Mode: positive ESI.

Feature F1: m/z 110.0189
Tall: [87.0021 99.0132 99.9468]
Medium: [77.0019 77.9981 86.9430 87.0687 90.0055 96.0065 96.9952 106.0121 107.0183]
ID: Reads as magnesium adduct ion (MgC2H7O2Na+). A better scan would help confirm this. (p = 0.80). Retention 249 s.

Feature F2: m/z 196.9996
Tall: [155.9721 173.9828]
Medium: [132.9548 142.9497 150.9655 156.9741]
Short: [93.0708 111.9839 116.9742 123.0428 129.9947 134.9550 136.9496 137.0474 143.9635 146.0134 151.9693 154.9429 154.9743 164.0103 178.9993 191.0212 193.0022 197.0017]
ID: Likely inorganic or metal-containing ion. (p = 0.80). Retention 250 s.

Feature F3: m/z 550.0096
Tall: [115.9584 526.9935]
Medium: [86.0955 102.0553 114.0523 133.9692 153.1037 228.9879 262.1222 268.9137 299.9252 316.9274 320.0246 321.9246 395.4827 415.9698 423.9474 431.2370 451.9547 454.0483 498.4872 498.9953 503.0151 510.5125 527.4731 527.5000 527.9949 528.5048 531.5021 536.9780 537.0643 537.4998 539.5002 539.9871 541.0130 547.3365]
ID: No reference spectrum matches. No formula scored well. Retention 254 s.

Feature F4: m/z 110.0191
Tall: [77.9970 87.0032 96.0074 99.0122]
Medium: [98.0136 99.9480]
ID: Reads as magnesium adduct ion (MgC2H7O2Na+). (p = 0.81). Retention 255 s.

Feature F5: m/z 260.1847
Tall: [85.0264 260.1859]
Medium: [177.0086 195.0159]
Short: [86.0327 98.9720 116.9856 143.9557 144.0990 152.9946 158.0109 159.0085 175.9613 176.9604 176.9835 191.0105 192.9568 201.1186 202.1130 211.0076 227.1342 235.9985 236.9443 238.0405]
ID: Ion formula C13H26NO4+; adduct and structure open. A better scan would help confirm this. Retention 256 s.

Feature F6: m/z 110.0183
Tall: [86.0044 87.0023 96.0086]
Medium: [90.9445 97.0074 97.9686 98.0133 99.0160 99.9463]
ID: Reads as magnesium adduct ion (MgC2H7O2Na+). A better scan would help confirm this. (p = 0.80). Retention 256 s.

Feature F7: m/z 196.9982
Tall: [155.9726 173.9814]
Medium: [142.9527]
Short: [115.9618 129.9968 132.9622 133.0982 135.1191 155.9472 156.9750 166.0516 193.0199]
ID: Likely inorganic or metal-containing ion. (p = 0.80). Retention 258 s.

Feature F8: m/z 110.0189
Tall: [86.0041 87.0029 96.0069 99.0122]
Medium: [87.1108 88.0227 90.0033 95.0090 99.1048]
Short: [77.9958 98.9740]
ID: Reads as magnesium adduct ion (MgC2H7O2Na+). (p = 0.81). Retention 258 s.

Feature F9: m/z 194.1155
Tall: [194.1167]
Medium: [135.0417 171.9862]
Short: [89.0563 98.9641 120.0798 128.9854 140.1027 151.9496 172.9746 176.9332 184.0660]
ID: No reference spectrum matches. No formula scored well. Neutral losses: C3H9N to 135.0417. Retention 259 s.

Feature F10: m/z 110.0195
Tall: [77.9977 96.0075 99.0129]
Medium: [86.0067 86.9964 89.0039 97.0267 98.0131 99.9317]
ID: Reads as magnesium adduct ion (MgC2H7O2Na+). A better scan would help confirm this. (p = 0.80). Retention 259 s.

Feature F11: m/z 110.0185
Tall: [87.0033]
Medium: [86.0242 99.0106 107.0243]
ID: Reads as magnesium adduct ion (MgC2H7O2Na+). A better scan would help confirm this. (p = 0.80). Retention 260 s.

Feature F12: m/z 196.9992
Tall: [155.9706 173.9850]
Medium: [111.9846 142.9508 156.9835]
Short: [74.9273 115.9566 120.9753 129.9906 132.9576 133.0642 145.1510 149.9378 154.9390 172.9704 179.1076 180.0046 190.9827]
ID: Likely inorganic or metal-containing ion. (p = 0.80). Retention 261 s.

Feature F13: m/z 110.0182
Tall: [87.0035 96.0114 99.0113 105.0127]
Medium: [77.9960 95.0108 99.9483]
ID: Reads as magnesium adduct ion (MgC2H7O2Na+). (p = 0.81). Retention 262 s.

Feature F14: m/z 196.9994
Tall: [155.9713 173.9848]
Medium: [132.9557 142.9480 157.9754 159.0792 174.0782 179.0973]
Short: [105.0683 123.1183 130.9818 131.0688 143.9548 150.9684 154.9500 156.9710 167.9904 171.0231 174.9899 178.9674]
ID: Likely inorganic or metal-containing ion. (p = 0.80). Retention 262 s.

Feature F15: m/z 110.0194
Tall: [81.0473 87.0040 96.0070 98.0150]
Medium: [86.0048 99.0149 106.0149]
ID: Reads as magnesium adduct ion (MgC2H7O2Na+). A better scan would help confirm this. (p = 0.80). Retention 263 s.

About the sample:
Sample origin: Mus musculus
Mass spectrometer: maXis
Health: autism spectrum disorder model
Title: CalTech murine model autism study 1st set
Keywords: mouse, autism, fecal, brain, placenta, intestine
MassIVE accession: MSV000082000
